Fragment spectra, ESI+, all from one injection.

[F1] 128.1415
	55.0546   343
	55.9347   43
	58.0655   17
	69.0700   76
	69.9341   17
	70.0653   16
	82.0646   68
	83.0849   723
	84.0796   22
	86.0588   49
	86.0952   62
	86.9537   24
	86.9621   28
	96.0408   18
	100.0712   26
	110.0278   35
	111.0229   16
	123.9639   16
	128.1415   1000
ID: Fragments with one fitting formula: 83.0849 C6H11+. Formula: undetermined. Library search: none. RT = 7.4 min

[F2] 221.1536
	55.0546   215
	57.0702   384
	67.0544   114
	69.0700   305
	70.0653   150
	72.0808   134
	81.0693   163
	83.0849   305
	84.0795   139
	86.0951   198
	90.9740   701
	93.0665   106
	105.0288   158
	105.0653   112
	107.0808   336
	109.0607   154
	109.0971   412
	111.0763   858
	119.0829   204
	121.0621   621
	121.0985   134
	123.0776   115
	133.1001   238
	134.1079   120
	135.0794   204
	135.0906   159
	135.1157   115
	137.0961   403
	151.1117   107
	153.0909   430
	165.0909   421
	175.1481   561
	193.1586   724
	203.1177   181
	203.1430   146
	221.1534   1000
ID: Precursor loses CO to 193.1586, CH2O2 to 175.1481, C4H8 to 165.0909, C5H8 to 153.0909. Fragments with one fitting formula: 153.0909 C9H13O2+, 151.1117 C10H15O+, 137.0961 C9H13O+, 83.0849 C6H11+, 81.0693 C6H9+, 72.0808 C4H10N+, 70.0653 C4H8N+, 69.0700 C5H9+, 67.0544 C5H7+. Formula: undetermined. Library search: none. RT = 7.5 min

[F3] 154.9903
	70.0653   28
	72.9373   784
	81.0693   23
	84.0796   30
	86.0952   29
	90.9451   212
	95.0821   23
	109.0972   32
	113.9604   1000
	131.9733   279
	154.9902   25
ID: Likely inorganic or metal-containing ion. Confidence 0.80. RT = 7.3 min

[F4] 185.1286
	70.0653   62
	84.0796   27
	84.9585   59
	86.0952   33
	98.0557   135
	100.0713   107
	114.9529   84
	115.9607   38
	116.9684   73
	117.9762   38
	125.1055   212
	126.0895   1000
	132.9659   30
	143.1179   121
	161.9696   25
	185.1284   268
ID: Composition C9H17N2O2+; not identified further. Some main peaks are unassigned, so the spectrum may be mixed. RT = 7.5 min

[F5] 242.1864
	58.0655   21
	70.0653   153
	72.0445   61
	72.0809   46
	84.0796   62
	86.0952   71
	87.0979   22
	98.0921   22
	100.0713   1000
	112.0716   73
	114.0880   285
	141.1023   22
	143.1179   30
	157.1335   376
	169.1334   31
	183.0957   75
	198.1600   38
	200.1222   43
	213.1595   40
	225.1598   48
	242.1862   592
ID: Ion C12H24N3O2+, likely [M+H]+ of C12H23N3O2; structure open. Some main peaks are unassigned, so the spectrum may be mixed. RT = 7.4 min

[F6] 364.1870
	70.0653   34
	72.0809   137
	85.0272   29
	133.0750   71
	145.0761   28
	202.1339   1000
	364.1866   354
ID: Precursor loses C6H10O5 to 202.1339. Fragments with one fitting formula: 72.0809 C4H10N+. Formula: undetermined. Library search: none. RT = 7.3 min

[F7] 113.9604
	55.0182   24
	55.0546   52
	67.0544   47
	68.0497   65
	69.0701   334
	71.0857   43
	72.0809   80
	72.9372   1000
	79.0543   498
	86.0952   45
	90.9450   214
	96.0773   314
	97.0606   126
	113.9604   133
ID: Formula: undetermined. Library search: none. RT = 7.3 min

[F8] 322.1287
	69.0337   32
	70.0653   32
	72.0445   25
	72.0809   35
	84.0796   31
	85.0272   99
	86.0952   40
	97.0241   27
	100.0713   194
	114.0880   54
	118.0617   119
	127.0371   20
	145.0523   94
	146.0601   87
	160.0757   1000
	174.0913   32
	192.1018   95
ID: Ion C16H20NO6+, likely [M+H]+ of C16H19NO6; structure open. Confidence 0.88. RT = 7.6 min.
Peaks: 85.0272: C4H5O2+; 86.0952: C5H12N+; 146.0601: C9H8NO+; 160.0757: C10H10NO+; 192.1018: C11H14NO2+

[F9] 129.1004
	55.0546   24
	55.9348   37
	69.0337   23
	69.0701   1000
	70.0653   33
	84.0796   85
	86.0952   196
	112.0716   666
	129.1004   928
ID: Precursor loses HNCO to 86.0952. Formula: undetermined. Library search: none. RT = 7.3 min

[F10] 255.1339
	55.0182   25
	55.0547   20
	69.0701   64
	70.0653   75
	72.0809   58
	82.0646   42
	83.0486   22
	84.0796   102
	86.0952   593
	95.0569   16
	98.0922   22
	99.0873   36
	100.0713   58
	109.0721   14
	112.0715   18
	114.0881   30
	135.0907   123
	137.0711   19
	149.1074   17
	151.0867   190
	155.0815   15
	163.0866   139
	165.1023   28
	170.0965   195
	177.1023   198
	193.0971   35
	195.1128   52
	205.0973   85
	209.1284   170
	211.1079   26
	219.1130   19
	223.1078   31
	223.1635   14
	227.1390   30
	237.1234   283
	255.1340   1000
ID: Ion C12H19N2O4+, likely [M+H]+ of C12H18N2O4; structure open. Confidence 0.79. RT = 7.4 min.
Peaks: 55.0182: C3H3O+; 69.0701: C5H9+; 70.0653: C4H8N+; 72.0809: C4H10N+; 82.0646: C5H8N+; 84.0796: C5H10N+; 86.0952: C5H12N+; 135.0907: C8H11N2+; 151.0867: C8H11N2O+; 163.0866: C9H11N2O+ (C3H8O3 lost); 165.1023: C9H13N2O+ (C3H6O3 lost); 177.1023: C10H13N2O+ (C2H6O3 lost); 193.0971: C10H13N2O2+ (C2H6O2 lost); 195.1128: C10H15N2O2+ (C2H4O2 lost); 205.0973: C11H13N2O2+ (CH6O2 lost); 209.1284: C11H17N2O2+ (CH2O2 lost); 211.1079: C10H15N2O3+ (C2H4O lost); 223.1078: C11H15N2O3+ (CH4O lost); 227.1390: C11H19N2O3+ (CO lost); 237.1234: C12H17N2O3+ (H2O lost); 255.1340: C12H19N2O4+ (precursor)

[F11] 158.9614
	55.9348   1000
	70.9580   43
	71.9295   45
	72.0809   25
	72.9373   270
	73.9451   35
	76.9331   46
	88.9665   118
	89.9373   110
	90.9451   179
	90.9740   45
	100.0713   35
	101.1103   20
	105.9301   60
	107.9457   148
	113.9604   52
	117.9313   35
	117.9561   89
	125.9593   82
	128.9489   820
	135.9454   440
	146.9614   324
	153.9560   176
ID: Likely inorganic or metal-containing ion. Confidence 0.80. RT = 7.3 min

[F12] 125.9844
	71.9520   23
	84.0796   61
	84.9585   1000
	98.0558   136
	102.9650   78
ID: Probably not a sample metabolite as such: calcium adduct ion, CaC3H4NO2+. Confidence 0.89. RT = 7.4 min

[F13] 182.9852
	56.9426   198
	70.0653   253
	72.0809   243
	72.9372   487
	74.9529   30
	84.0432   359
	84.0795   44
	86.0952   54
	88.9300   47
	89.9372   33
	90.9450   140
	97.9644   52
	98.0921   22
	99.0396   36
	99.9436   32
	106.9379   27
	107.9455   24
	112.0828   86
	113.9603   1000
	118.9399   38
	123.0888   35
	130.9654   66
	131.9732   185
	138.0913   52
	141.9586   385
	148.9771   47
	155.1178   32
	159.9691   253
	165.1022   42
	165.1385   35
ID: Likely inorganic or metal-containing ion. Confidence 0.80. RT = 7.5 min

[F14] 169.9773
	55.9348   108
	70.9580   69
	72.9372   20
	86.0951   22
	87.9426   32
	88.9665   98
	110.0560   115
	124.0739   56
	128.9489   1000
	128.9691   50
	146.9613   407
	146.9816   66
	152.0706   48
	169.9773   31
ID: Likely inorganic or metal-containing ion. Confidence 0.80. RT = 7.5 min

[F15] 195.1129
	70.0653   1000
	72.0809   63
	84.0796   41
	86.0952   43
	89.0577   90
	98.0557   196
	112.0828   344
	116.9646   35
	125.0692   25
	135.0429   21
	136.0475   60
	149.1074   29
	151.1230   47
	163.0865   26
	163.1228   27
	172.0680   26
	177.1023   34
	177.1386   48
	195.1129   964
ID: Ion C10H15N2O2+, likely [M+H]+ of C10H14N2O2; structure open. This scan alone may not settle the call. Confidence 0.84. RT = 7.6 min.
Peaks: 70.0653: C4H8N+; 72.0809: C4H10N+; 84.0796: C5H10N+; 86.0952: C5H12N+; 151.1230: C9H15N2+ (CO2 lost); 195.1129: C10H15N2O2+ (precursor)
Possible structures for C10H14N2O2 [M+H]+ (probability): 46% O=C1C2CCCN2C(=O)C2CCCN12; 54% not listed

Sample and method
Source: Caenorhabditis elegans
MS platform: Q Exactive HF
Sample metadata: method: positive ion mode; genotype: cest-33 mutant; material: spent medium (exo-metabolome)
Title: Modular metabolite assembly in C. elegans depends on carboxylesterases and formation of lysosome-related organelles
